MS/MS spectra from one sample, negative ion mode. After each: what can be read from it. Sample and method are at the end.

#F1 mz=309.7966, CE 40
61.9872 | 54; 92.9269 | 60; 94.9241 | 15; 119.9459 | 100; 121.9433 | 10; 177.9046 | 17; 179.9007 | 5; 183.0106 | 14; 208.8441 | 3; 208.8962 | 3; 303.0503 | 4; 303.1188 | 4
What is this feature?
Reads as inorganic or metal-containing ion. RT = 435 s

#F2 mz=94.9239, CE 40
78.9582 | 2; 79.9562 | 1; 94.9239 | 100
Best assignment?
Reads as inorganic or metal-containing ion. This scan alone may not settle the call. RT = 437 s

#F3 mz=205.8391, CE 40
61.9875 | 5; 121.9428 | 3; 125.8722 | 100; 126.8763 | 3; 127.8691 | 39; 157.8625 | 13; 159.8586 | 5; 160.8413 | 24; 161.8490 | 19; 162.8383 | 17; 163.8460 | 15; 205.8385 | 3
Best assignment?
Reads as inorganic or metal-containing ion. RT = 435 s

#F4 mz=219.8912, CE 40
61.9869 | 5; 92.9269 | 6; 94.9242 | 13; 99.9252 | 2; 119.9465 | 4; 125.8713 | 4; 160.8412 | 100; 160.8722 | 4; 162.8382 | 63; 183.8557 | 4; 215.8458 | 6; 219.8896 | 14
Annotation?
Reads as inorganic or metal-containing ion. RT = 435 s

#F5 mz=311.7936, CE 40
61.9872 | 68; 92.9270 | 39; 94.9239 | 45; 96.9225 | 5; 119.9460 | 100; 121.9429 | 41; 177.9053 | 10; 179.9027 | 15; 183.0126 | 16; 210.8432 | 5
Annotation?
Reads as inorganic or metal-containing ion. RT = 435 s

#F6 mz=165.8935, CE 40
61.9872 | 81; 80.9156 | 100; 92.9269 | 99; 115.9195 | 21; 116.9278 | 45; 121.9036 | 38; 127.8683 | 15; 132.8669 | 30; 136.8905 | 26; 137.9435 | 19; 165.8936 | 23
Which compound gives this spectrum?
Reads as inorganic or metal-containing ion. RT = 436 s

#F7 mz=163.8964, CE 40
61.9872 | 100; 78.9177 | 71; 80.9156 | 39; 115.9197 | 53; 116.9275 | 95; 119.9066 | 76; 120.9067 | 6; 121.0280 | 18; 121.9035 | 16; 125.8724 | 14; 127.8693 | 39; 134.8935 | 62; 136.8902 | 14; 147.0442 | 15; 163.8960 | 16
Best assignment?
Reads as inorganic or metal-containing ion. RT = 435 s

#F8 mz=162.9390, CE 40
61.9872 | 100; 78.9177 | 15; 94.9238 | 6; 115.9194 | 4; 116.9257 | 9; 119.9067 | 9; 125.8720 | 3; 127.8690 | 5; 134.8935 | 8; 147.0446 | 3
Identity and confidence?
Reads as inorganic or metal-containing ion. The spectrum may be mixed. RT = 437 s

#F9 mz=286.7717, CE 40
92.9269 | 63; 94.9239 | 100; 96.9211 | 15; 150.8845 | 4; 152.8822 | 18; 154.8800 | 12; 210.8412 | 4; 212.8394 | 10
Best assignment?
Reads as inorganic or metal-containing ion. RT = 436 s

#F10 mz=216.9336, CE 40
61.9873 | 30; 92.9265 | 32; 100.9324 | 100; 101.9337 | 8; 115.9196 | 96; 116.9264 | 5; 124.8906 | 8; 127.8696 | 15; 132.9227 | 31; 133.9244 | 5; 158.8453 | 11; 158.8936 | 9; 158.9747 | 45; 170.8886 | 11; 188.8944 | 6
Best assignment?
Reads as inorganic or metal-containing ion. RT = 434 s

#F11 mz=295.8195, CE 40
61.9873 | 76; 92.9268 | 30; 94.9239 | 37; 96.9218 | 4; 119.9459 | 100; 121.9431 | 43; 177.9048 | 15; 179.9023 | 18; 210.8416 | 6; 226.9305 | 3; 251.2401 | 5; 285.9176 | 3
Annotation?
Reads as inorganic or metal-containing ion. RT = 435 s

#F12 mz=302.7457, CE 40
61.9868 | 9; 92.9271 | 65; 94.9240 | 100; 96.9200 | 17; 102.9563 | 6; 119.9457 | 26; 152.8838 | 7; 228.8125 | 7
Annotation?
Reads as inorganic or metal-containing ion. RT = 436 s

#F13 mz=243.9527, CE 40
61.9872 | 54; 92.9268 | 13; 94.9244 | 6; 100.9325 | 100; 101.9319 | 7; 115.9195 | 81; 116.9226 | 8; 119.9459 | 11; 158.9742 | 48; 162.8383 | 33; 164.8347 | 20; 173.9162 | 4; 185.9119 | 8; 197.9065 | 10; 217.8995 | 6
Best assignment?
Reads as inorganic or metal-containing ion. RT = 435 s

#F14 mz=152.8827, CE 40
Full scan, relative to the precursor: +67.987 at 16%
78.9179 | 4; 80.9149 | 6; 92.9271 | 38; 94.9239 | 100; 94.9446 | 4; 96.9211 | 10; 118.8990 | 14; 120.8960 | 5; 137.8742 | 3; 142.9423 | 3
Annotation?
Reads as inorganic or metal-containing ion. RT = 437 s

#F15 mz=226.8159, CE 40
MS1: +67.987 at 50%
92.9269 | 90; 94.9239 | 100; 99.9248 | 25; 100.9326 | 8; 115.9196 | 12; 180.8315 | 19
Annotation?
Reads as inorganic or metal-containing ion. RT = 434 s

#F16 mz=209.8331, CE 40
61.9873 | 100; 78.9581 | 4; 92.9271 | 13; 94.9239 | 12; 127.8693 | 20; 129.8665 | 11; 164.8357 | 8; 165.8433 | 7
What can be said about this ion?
Reads as inorganic or metal-containing ion. The spectrum may be mixed. RT = 437 s

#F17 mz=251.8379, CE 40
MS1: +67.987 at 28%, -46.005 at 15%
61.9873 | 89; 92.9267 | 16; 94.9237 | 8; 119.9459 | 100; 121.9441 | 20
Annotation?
Reads as inorganic or metal-containing ion. RT = 436 s

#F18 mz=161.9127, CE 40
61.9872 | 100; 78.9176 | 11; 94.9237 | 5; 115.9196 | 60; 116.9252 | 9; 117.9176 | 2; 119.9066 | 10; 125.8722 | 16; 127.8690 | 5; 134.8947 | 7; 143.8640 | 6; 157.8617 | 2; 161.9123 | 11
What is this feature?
Reads as inorganic or metal-containing ion. RT = 437 s

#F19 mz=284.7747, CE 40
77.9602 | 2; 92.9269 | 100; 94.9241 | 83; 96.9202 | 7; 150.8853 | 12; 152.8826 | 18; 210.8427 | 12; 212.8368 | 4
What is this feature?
Reads as inorganic or metal-containing ion. RT = 435 s

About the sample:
Species: Homo sapiens
Instrument: Thermo Q Exactive HF-X Orbitrap
Preparation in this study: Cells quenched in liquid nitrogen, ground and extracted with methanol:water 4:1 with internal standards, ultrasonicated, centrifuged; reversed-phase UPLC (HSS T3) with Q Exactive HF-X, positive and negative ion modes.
Study design: Untargeted metabolomics of ferroptosis-resistant gastric cancer cells (SNU-668, Erastin-resistant) with ESRP1 knocked down by shRNA versus non-targeting control shRNA. The study asks how loss of ESRP1 changes cell metabolism.
Method: negative ion mode
Strain: SNU-668 Erastin-resistant
Material: gastric cancer cells
Genotype: non-targeting control shRNA
Title: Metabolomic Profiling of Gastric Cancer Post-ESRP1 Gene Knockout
